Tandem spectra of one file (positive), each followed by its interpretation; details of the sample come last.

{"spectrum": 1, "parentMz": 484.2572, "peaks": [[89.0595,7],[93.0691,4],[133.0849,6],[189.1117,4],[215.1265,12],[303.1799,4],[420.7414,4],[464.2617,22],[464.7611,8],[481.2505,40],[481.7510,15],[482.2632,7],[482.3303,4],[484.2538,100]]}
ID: Low-mass fragments fit 93.0691 C7H9+, 89.0595 C4H9O2+. Observed at 3.8 min.

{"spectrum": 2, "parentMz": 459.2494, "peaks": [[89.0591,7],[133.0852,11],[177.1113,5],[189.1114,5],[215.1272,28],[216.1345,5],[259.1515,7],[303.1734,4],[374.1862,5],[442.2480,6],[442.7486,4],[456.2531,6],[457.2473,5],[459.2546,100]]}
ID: Low-mass fragments fit 89.0591 C4H9O2+. Observed at 3.8 min.

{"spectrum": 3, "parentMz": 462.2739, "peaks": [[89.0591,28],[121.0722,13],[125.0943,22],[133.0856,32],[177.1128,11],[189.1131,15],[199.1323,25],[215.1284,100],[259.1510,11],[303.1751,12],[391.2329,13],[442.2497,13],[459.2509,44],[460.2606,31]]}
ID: Low-mass fragments fit 133.0856 C6H13O3+, 89.0591 C4H9O2+. Observed at 3.8 min.

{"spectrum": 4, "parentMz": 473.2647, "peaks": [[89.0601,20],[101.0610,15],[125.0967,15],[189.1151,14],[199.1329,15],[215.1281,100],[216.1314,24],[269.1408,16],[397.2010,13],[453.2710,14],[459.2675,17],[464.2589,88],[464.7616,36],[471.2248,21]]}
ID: Low-mass fragments fit 125.0967 C8H13O+, 89.0601 C4H9O2+. Observed at 3.8 min.

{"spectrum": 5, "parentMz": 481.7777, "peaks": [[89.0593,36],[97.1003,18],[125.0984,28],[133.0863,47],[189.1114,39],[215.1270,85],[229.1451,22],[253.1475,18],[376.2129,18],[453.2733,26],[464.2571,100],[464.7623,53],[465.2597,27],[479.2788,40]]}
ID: Low-mass fragments fit 133.0863 C6H13O3+, 97.1003 C7H13+, 89.0593 C4H9O2+. Observed at 3.8 min.

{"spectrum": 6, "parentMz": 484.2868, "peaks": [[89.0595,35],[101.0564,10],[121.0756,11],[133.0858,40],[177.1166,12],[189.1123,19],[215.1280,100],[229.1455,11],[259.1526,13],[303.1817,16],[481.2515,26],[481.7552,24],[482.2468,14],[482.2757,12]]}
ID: Low-mass fragments fit 133.0858 C6H13O3+, 121.0756 C7H9N2+, 89.0595 C4H9O2+. Observed at 3.9 min.

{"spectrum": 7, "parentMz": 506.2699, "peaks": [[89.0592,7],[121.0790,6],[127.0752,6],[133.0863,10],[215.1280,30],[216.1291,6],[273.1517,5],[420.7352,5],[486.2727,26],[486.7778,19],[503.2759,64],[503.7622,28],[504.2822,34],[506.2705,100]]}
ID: Low-mass fragments fit 133.0863 C6H13O3+, 127.0752 C7H11O2+, 89.0592 C4H9O2+. Observed at 3.9 min.

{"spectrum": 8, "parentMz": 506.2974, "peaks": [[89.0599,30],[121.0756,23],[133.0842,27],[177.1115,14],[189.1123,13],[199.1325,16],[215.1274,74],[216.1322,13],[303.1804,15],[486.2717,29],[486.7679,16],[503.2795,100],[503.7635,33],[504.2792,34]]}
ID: Best ion formula, uncertain: C25H40N5O6+. This spectrum alone may not be enough to confirm it. Observed at 3.9 min.

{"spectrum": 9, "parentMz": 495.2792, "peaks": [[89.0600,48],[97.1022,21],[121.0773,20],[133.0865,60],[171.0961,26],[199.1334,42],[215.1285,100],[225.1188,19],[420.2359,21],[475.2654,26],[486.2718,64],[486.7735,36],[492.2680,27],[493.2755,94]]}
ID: Best ion formula, uncertain: C23H43O11+. A better scan would help confirm this. Much of the strong signal is not assigned to this ion. Observed at 3.9 min.

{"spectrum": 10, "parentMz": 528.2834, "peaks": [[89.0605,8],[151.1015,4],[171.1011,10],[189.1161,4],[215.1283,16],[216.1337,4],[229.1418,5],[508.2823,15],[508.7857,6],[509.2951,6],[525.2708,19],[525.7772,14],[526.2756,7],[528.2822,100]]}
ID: Unassigned. Observed at 3.9 min.

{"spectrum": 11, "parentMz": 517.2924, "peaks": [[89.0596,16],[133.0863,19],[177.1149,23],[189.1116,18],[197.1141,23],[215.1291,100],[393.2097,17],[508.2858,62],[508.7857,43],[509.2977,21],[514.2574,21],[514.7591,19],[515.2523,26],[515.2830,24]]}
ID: Low-mass fragments fit 133.0863 C6H13O3+, 89.0596 C4H9O2+. Observed at 3.9 min.

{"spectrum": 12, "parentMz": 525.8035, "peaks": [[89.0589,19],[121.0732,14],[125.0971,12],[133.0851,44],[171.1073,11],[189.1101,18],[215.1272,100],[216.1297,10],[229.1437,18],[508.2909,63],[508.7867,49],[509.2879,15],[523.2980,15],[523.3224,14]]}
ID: Low-mass fragments fit 89.0589 C4H9O2+. Observed at 3.9 min.

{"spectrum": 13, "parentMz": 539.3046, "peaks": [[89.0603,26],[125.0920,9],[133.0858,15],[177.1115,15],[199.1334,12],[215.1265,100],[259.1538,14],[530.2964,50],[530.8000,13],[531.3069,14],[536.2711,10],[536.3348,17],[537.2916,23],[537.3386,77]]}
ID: Low-mass fragments fit 133.0858 C6H13O3+, 89.0603 C4H9O2+. Observed at 3.9 min.

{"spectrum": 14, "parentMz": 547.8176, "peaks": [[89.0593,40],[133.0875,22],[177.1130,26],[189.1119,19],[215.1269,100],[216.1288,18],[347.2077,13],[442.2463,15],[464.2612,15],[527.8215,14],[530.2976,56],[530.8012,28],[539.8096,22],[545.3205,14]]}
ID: Low-mass fragments fit 89.0593 C4H9O2+. Observed at 3.9 min.

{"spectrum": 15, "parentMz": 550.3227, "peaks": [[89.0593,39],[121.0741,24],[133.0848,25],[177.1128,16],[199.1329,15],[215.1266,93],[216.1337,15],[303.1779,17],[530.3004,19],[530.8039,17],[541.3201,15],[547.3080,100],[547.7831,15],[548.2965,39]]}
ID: Low-mass fragments fit 89.0593 C4H9O2+. Observed at 3.9 min.

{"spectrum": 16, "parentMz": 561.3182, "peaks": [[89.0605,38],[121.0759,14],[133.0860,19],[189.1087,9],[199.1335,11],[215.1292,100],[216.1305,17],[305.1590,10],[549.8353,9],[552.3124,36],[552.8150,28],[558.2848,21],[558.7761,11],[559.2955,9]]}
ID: Low-mass fragments fit 133.0860 C6H13O3+, 121.0759 C7H9N2+. Observed at 3.9 min.

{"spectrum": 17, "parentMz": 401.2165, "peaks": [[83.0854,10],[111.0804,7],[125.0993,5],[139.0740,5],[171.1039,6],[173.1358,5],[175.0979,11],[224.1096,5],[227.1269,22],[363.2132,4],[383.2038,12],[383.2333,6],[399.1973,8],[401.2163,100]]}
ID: Best ion formula, uncertain: C20H33O8+. Observed at 3.9 min.

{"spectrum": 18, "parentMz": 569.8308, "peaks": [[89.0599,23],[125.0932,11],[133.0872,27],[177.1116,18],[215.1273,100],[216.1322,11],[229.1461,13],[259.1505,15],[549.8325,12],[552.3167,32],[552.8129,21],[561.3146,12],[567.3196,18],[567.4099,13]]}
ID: Low-mass fragments fit 89.0599 C4H9O2+. Observed at 3.9 min.

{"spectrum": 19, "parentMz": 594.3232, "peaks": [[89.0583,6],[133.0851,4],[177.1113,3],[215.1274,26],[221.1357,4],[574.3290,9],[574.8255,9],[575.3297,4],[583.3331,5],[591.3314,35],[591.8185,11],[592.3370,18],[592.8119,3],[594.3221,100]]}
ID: Best ion formula, uncertain: C24H49N3NaO12+. This ion alone may not settle the call. Observed at 4.0 min.

{"spectrum": 20, "parentMz": 572.3393, "peaks": [[89.0596,31,"C4H9O2+"],[121.0742,22],[133.0862,27,"C6H13O3+"],[134.0896,10],[177.1113,18,"C8H17O4+"],[189.1100,10],[215.1265,100],[216.1302,12],[259.1542,14,"C13H23O5+"],[479.2861,12,"C23H43O10+ (loss of CH7N3O2)"],[552.3094,13],[569.2994,26],[569.8275,10],[570.2903,11]]}
ID: Tentatively [N-]=[N+]=NCCOCCOCCOCCOCCOCCOCCOCCOCCOCCOCCOCCO (C24H49N3O12, [M+H]+). A better scan would help confirm this. Observed at 4.0 min.
Ranked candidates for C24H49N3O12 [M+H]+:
  0.68 [N-]=[N+]=NCCOCCOCCOCCOCCOCCOCCOCCOCCOCCOCCOCCO
  0.32 something else

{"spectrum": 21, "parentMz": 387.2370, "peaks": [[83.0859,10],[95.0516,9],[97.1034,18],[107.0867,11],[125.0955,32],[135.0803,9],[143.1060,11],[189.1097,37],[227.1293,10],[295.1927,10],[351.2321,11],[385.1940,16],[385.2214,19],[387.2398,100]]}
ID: Low-mass fragments fit 135.0803 C9H11O+, 83.0859 C6H11+. Observed at 4.0 min.

{"spectrum": 22, "parentMz": 405.2476, "peaks": [[97.1019,12,"C7H13+"],[125.0958,27,"C8H13O+"],[171.1017,10,"C9H15O3+"],[189.1119,33,"C9H17O4+"],[217.1420,52],[218.1492,9],[227.1280,33,"C12H19O4+"],[228.1341,7],[245.1396,49],[246.1417,6],[369.2230,30],[387.2373,100,"C20H35O7+ (loss of H2O)"],[388.2400,13],[403.2035,5]]}
ID: Best ion formula, uncertain: C20H37O8+. A better scan would help confirm this. Observed at 4.0 min.

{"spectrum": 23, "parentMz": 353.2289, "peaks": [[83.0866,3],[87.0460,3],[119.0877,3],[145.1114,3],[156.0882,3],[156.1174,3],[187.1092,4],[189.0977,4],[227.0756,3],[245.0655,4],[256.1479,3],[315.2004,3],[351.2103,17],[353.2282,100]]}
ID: No annotation. Observed at 4.0 min.

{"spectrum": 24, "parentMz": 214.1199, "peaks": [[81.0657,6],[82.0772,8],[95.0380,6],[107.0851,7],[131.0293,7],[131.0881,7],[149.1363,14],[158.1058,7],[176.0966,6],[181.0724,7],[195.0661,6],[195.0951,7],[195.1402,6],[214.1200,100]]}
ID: The ion is C12H17NNaO+. This ion alone may not settle the call. Observed at 4.0 min.

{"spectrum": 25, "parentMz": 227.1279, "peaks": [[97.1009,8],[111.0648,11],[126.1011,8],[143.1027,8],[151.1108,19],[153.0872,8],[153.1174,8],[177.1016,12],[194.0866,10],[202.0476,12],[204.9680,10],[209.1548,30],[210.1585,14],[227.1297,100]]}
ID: Low-mass fragments fit 97.1009 C7H13+. Observed at 4.2 min.

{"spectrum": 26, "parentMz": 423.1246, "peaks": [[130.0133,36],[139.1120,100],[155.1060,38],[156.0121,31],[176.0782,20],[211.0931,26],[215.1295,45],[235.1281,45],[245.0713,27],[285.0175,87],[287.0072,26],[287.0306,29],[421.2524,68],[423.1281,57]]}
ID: Low-mass fragments fit 139.1120 C9H15O+. Observed at 4.2 min.

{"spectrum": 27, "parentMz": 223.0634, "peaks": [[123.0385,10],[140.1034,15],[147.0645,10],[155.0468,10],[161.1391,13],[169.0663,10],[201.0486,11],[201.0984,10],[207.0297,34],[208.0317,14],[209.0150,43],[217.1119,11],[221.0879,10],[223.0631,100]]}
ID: Likely siloxane background ion. A better scan would help confirm this. Observed at 4.2 min.

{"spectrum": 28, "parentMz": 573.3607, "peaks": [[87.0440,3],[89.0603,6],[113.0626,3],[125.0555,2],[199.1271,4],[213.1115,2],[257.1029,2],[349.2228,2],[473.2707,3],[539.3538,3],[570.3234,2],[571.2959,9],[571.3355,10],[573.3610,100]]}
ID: Low-mass fragments fit 89.0603 C4H9O2+, 87.0440 C4H7O2+. Observed at 4.2 min.

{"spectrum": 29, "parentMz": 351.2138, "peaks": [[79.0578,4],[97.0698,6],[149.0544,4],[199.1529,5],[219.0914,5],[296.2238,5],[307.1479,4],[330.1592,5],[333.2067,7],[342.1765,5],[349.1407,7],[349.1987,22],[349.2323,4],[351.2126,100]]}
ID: Best ion formula, uncertain: C18H32NaO5+. A better scan would help confirm this. Observed at 4.2 min.
